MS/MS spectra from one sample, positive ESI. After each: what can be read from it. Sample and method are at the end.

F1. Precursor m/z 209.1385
84.961 2
89.060 62 C4H9O2+ (C5H12O3 lost)
90.064 4
103.076 100 C5H11O2+ from *CCOCCOC
104.080 6
133.086 23
147.101 6 C7H15O3+ from *CCOCCOCCOC
149.073 8
149.109 3
151.040 3
185.928 5
186.968 3
187.916 8
190.937 5
191.082 6
191.118 6
192.080 8
192.105 3
200.918 12
203.938 14
205.930 8
209.141 8 C9H21O5+ precursor
Call: [M+H]+ of C9H20O5, probably COCCOCCOCCOCCO. (p = 0.74). tR 74 s.
Structure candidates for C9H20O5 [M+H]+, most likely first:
COCCOCCOCCOCCO: 74%
not listed: 26%

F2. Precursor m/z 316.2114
81.071 3 C6H9+
84.082 6 C5H10N+
85.066 2
99.045 2
102.092 53 C5H12NO+
103.096 2
115.040 3
123.117 14 C9H15+ (C7H15NO5 lost)
159.066 17 C7H11O4+ (C9H19NO lost)
176.094 15
184.171 2
216.123 73 C10H18NO4+ (C6H12O lost)
217.130 10
293.868 2
316.211 100 C16H30NO5+ precursor
Call: Tentatively COC(=O)CCC(=O)OCCN1C(C)(C)CC(O)CC1(C)C (C16H29NO5, [M+H]+). (p = 0.63). tR 75 s.
Structure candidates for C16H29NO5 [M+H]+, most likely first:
COC(=O)CCC(=O)OCCN1C(C)(C)CC(O)CC1(C)C: 63%
C=C(CC(=O)OC)OOCCN1C(C)(C)CC(O)CC1(C)C: 6%
COC(=O)CCC(=O)OCCN1C(C)(C)CCC(O)C1(C)C: 3%
not listed: 28%

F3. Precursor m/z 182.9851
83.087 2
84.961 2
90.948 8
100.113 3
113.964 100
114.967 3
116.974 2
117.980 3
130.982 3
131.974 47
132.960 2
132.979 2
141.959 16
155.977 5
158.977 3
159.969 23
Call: Reads as inorganic or metal-containing ion. (p = 0.80). tR 75 s.

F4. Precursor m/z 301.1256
76.072 3
89.060 24
99.018 2
102.093 10 C5H12NO+ (C8H6N3NaO2 lost)
133.087 11
133.866 3
155.071 3
211.967 2
247.228 2
283.180 11
289.310 3
301.125 100 C13H18N4NaO3+ precursor
Call: C13H18N4NaO3+; most likely C13H18N4O3 as [M+Na]+. No structure assigned. This ion alone may not settle the call. (p = 0.79). tR 75 s.

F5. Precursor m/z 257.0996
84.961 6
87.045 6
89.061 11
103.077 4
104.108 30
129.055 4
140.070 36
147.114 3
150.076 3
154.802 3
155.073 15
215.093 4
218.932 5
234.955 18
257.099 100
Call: Composition C10H18NaO6+; not identified further. This ion alone may not settle the call. tR 76 s.

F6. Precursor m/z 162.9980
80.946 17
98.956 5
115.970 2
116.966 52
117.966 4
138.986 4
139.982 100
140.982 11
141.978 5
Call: Reads as inorganic or metal-containing ion. (p = 0.80). tR 76 s.

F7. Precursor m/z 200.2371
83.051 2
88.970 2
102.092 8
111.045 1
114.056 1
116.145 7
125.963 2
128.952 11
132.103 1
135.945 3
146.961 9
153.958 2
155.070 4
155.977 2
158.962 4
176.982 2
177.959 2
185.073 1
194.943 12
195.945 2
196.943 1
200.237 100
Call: Tentative composition C13H30N+. A better scan would help confirm this. tR 77 s.

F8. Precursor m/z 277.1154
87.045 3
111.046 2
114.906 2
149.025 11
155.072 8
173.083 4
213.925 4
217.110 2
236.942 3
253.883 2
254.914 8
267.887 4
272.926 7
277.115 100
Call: Composition C12H18N2NaO4+; not identified further. This ion alone may not settle the call. tR 77 s.

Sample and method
Organism or sample type: Homo sapiens
Instrument: Q Exactive
Study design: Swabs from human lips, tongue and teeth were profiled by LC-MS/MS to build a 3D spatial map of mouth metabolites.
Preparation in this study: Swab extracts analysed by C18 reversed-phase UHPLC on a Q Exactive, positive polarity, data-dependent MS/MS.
Material: mouth swab
Method: C18 RP-UHPLC, Q Exactive, positive mode
Study: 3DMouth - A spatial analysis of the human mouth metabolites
Keywords: Human, Swab, Mouth, Teeth
